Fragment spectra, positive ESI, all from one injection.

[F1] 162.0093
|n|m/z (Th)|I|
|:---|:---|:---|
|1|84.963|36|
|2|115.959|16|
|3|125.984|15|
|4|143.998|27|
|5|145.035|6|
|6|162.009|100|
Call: Likely inorganic or metal-containing ion. This scan alone may not settle the call. RT 6.9 min.

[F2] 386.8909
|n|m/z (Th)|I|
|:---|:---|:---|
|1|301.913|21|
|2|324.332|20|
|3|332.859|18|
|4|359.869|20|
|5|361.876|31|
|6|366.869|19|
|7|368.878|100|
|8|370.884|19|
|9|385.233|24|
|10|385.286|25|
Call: Losses from the precursor: H2O to 368.878, 3 H2O to 332.859. Formula: undetermined. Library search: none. RT 6.9 min.

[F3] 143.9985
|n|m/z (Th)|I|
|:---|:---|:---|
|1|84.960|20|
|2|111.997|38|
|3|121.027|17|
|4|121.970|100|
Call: Likely inorganic or metal-containing ion. This scan alone may not settle the call. RT 7.5 min.

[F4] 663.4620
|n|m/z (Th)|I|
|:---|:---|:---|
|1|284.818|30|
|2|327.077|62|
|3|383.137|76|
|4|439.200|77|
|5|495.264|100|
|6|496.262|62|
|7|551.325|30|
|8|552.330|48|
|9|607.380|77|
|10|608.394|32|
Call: Tentative composition C42H64O4P+. This scan alone may not settle the call. RT 8.9 min.

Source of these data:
Mass spectrometer: maXis
Run type: blank
Method: C18 reverse phase, ESI positive, maXis
Title: Shiseido skin samples
Keywords: skin, beauty products
